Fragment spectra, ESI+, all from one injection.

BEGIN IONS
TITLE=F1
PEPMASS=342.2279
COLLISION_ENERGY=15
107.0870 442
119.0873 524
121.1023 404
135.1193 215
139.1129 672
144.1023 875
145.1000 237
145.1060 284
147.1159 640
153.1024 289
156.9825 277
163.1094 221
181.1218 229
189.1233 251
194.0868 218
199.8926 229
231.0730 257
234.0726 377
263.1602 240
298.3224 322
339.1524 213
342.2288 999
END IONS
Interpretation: Tentative composition C18H32NO5+. This scan alone may not settle the call. Much of the strong signal is not assigned to this ion. Retention time: 212 s.

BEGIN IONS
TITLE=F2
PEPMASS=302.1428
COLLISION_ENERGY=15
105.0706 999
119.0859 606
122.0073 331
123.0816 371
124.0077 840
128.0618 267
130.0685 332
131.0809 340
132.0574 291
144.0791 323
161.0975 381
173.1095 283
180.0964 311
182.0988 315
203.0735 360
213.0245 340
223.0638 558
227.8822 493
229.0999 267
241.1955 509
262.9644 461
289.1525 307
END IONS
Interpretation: Formula candidates: C14H24NO4S+ 0.25. Small ions: 131.0809 C5H11N2O2+, 123.0816 C8H11O+, 119.0859 C9H11+, 105.0706 C8H9+. Retention time: 184 s.

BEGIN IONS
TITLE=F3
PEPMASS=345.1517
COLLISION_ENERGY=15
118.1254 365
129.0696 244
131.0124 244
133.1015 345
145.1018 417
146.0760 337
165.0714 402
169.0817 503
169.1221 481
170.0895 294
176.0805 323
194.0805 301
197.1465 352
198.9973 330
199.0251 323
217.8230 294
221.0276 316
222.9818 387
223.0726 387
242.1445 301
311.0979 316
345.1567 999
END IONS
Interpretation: Tentative composition C14H26NaO8+. This scan alone may not settle the call. Much of the strong signal is not assigned to this ion. Retention time: 187 s.

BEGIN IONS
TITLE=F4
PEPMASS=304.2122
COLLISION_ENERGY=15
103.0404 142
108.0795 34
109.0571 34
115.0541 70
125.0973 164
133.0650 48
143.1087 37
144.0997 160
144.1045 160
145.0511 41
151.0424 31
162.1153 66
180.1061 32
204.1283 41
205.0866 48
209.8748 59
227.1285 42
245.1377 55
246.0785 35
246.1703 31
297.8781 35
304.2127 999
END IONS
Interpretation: Tentative composition C15H30NO5+. This scan alone may not settle the call. Retention time: 190 s.

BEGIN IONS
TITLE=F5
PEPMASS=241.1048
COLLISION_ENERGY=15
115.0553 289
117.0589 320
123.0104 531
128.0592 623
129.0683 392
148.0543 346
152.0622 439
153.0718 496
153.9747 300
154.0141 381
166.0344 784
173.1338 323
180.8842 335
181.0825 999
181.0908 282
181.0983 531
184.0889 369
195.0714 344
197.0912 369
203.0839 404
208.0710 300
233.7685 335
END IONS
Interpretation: Neutral losses: C2H4O2 to 181.0825. Small ions: 115.0553 C9H7+. The spectrum may be mixed. Retention time: 188 s.

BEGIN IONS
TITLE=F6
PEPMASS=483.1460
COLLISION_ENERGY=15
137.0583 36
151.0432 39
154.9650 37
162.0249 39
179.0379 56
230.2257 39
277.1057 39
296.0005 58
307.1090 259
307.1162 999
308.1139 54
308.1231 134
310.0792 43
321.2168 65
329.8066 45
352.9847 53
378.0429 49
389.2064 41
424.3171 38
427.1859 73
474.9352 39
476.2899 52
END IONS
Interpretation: Tentative composition C20H28NaO12+. This scan alone may not settle the call. Confidence 0.75. Retention time: 198 s.
Annotated peaks: 307.1162: C14H20NaO6+ (C6H8O6 lost)

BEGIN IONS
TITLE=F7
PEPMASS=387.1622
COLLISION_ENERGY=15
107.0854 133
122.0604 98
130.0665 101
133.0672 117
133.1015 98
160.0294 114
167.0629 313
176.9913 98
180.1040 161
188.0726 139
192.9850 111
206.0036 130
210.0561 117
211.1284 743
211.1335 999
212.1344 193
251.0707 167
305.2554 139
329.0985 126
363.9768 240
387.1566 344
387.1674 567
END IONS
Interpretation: The ion is C16H28NaO9+. This scan alone may not settle the call. Retention time: 196 s.

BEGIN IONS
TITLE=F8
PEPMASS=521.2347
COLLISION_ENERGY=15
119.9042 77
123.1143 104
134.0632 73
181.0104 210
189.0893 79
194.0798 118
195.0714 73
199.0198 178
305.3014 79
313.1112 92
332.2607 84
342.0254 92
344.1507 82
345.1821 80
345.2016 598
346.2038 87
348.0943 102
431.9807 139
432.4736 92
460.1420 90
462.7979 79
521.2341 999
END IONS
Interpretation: Formula candidates: C22H37N2O12+ 0.09. Neutral losses: C6H8O6 to 345.2016. Retention time: 187 s.

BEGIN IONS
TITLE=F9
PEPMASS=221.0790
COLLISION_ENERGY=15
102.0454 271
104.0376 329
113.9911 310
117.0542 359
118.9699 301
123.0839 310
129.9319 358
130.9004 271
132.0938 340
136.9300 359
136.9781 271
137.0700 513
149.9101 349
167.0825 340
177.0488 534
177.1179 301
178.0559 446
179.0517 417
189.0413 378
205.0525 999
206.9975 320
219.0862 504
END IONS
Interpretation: Small ions: 117.0542 C5H9O3+. Retention time: 210 s.

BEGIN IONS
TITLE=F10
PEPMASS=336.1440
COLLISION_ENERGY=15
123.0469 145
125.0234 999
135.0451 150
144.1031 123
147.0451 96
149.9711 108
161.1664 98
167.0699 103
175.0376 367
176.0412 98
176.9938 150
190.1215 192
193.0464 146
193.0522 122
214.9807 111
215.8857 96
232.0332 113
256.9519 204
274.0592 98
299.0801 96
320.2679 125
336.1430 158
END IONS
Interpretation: Small ions: 161.1664 C8H21N2O+, 144.1031 C7H14NO2+. Retention time: 203 s.

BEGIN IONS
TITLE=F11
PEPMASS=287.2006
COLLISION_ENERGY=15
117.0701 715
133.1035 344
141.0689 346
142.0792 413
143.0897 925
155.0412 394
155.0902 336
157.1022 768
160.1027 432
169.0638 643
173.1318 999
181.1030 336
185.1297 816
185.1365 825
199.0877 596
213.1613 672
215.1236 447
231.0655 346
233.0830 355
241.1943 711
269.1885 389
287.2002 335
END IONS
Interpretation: Tentative composition C19H27O2+. Much of the strong signal is not assigned to this ion. Retention time: 188 s.

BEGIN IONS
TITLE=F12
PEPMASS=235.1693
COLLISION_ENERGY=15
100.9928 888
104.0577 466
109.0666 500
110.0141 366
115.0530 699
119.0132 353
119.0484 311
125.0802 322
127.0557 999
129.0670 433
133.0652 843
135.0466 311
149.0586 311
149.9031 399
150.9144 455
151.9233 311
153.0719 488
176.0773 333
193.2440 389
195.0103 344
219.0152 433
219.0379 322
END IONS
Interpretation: Tentative composition C15H23O2+. Much of the strong signal is not assigned to this ion. Retention time: 208 s.

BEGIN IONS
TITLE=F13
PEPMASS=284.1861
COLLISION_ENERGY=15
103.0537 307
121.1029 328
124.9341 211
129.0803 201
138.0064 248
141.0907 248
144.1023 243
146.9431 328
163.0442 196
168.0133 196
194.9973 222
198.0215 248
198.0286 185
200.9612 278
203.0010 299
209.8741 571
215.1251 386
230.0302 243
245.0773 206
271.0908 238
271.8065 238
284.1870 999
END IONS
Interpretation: Tentative composition C15H26NO4+. This scan alone may not settle the call. Much of the strong signal is not assigned to this ion. Retention time: 194 s.

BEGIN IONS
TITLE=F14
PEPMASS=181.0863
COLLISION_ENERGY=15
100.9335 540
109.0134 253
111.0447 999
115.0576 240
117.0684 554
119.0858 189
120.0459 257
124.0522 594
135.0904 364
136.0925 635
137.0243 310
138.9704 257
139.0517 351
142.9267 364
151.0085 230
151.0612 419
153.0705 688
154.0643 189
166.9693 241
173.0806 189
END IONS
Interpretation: Tentative composition C10H13O3+. Much of the strong signal is not assigned to this ion. Retention time: 212 s.

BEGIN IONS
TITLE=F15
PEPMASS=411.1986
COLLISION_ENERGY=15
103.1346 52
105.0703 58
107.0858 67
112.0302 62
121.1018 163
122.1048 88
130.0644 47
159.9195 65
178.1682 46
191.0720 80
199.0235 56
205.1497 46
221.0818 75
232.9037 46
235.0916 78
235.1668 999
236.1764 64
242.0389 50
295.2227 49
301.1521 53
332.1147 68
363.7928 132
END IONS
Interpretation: Tentative composition C19H32NaO8+. Confidence 0.54. Retention time: 206 s.
Annotated peaks: 295.2227: C16H32NaO3+ (C3O5 lost) | 235.1668: C13H24NaO2+ (C6H8O6 lost) | 221.0818: C12H13O4+ (C7H19NaO4 lost) | 199.0235: C8H7O6+ | 191.0720: C11H11O3+ | 121.1018: C9H13+ | 107.0858: C8H11+ | 105.0703: C8H9+

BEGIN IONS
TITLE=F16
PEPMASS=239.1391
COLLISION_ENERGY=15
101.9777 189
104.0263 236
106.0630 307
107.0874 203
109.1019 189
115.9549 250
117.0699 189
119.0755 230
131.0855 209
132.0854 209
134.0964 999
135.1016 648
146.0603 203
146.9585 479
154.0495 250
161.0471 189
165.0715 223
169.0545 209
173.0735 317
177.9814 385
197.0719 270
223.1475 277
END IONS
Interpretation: The ion is C12H19N2O3+. This scan alone may not settle the call. Retention time: 204 s.

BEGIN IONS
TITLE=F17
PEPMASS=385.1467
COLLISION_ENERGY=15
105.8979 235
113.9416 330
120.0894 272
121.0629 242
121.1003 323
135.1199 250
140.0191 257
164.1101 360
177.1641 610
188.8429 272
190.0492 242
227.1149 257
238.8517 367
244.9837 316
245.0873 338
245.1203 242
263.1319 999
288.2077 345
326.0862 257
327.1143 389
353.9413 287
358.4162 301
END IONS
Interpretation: The ion is C16H26NaO9+. This scan alone may not settle the call. Much of the strong signal is not assigned to this ion. Retention time: 205 s.

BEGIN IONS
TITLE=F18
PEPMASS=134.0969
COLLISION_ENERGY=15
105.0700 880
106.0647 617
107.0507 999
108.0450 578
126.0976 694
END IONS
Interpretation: Tentative composition C9H12N+. Much of the strong signal is not assigned to this ion. Retention time: 204 s.

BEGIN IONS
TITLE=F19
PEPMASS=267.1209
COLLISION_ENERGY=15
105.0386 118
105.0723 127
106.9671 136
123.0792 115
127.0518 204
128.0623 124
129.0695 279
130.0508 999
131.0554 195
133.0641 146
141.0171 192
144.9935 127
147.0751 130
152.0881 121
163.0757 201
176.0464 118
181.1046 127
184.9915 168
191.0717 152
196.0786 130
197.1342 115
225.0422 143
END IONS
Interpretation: Tentative composition C14H19O5+. This scan alone may not settle the call. Much of the strong signal is not assigned to this ion. Retention time: 193 s.

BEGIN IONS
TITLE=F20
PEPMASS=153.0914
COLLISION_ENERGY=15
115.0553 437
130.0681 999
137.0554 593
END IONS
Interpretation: The ion is C9H13O2+. This scan alone may not settle the call. Retention time: 213 s.

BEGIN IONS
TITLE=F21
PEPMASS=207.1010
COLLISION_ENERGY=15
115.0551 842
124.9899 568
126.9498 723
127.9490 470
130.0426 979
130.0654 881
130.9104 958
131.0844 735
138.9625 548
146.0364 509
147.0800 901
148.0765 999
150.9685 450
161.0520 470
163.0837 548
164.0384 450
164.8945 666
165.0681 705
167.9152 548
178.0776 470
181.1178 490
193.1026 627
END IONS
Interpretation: Tentative composition C12H15O3+. The call may need more than this one scan. Much of the strong signal is not assigned to this ion. Retention time: 185 s.

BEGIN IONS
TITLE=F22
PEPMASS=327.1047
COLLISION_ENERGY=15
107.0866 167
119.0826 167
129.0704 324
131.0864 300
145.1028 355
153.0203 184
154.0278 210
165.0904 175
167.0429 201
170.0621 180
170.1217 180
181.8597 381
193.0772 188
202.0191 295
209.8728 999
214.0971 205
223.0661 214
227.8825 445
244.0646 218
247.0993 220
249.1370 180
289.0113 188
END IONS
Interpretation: Small ions: 131.0864 C10H11+, 129.0704 C10H9+, 107.0866 C8H11+. Retention time: 197 s.

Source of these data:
Instrument: Waters SYNAPT G2-S
